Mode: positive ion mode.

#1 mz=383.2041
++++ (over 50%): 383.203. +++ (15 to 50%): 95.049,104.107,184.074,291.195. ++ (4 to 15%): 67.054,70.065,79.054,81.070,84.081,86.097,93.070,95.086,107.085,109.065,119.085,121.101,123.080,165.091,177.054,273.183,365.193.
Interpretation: Losses from the precursor: H2O to 365.193. Small ions: 123.080 C8H11O+, 121.101 C9H13+, 119.085 C9H11+, 109.065 C7H9O+, 107.085 C8H11+, 104.107 C5H14NO+, 95.086 C7H11+, 95.049 C6H7O+, 93.070 C7H9+, 86.097 C5H12N+, 84.081 C5H10N+, 81.070 C6H9+, 79.054 C6H7+, 70.065 C4H8N+, 67.054 C5H7+. Commonly read as 104.107 (choline), 84.081 (lysine or pipecolate immonium), 70.065 (proline immonium), though other structures fit. Ranked ion formulas (unconfirmed): C14H32N4O6P+, score 0.17. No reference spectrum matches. RT 3.3 min.

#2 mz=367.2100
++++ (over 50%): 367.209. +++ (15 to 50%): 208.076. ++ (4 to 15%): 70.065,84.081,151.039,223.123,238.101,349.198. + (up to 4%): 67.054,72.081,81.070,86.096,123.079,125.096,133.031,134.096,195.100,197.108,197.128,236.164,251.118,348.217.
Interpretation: Small ions: 134.096 C9H12N+, 86.096 C5H12N+, 84.081 C5H10N+, 81.070 C6H9+, 72.081 C4H10N+, 70.065 C4H8N+, 67.054 C5H7+. Commonly read as 84.081 (lysine or pipecolate immonium), 70.065 (proline immonium), though other structures fit. Formula: undetermined. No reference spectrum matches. RT 3.4 min.

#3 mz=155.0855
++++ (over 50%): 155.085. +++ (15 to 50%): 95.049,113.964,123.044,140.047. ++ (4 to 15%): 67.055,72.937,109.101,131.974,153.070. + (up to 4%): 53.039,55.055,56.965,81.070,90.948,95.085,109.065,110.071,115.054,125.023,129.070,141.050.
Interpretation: Tentative composition C12H11+. The call may need more than this one scan. RT 3.4 min.

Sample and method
Source given for the study: C57BL/6N
Instrument: Q Exactive
Preparation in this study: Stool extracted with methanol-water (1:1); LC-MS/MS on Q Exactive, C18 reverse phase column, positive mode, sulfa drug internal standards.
Run details: latitude and longitude as deposited: 42.06 N, 87.67 W; time: post stress; method: C18 reverse phase, positive mode, Q Exactive; material: control food; extract: methanol-water (1:1)
Title: ONR Primary - Stool
Repository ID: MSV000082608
